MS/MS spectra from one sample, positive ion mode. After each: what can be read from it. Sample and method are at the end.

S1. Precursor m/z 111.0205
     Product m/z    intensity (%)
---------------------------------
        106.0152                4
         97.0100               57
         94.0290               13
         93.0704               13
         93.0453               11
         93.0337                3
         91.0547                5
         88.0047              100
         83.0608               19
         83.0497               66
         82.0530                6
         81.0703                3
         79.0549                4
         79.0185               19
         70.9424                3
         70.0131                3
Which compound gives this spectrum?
No confident formula. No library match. Elutes at 142 s.

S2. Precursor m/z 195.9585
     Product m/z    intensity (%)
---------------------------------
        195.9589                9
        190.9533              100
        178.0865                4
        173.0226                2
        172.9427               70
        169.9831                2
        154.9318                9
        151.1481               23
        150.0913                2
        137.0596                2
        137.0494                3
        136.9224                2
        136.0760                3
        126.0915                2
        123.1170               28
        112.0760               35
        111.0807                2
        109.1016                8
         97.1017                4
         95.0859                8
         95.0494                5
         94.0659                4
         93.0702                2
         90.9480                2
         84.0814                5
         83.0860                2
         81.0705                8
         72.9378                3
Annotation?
No confident formula. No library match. Elutes at 143 s.

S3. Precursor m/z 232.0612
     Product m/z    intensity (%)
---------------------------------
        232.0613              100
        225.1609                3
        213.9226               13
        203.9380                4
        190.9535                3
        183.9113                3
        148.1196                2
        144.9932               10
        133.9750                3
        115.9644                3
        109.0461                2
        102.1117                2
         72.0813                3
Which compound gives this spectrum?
Ion formula probably C7H15NNaO4S+. Elutes at 145 s.

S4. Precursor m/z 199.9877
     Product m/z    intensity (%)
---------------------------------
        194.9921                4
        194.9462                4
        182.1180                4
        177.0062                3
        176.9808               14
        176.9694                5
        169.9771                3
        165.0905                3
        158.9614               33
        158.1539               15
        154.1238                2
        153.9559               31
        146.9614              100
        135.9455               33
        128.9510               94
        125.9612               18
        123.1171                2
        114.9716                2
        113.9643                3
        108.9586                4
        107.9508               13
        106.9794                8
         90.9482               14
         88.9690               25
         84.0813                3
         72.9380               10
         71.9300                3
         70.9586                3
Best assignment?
Reads as inorganic or metal-containing ion. Elutes at 145 s.

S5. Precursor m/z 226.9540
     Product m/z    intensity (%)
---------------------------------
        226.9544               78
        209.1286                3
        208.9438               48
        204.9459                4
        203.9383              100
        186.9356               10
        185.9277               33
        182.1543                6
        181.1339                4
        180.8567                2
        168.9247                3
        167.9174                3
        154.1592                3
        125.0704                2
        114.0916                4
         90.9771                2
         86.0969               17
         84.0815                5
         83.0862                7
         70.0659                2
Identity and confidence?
Reads as inorganic or metal-containing ion. Elutes at 146 s.

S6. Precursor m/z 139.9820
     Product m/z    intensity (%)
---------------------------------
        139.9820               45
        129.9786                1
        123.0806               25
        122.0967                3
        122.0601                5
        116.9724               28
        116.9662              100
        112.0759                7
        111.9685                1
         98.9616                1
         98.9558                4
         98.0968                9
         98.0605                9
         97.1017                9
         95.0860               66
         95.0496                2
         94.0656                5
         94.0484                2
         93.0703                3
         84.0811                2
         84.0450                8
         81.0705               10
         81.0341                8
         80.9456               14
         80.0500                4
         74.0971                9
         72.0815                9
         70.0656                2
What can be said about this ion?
No confident formula. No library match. Elutes at 146 s.

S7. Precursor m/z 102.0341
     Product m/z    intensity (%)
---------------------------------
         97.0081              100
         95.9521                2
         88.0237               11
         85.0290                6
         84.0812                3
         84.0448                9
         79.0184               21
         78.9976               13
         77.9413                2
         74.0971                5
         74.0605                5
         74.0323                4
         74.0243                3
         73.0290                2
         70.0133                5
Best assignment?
No confident formula. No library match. Elutes at 147 s.

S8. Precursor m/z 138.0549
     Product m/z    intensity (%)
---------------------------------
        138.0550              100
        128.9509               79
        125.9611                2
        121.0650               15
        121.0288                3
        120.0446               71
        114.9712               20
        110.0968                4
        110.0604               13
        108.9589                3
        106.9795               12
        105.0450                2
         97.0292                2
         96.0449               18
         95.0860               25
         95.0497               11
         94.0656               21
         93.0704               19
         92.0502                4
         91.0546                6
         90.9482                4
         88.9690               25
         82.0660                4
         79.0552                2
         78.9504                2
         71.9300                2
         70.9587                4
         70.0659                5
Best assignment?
Ion formula C7H8NO2+; adduct and structure open. Elutes at 147 s.

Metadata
MS platform: Q Exactive
This injection: run type: blank
Study: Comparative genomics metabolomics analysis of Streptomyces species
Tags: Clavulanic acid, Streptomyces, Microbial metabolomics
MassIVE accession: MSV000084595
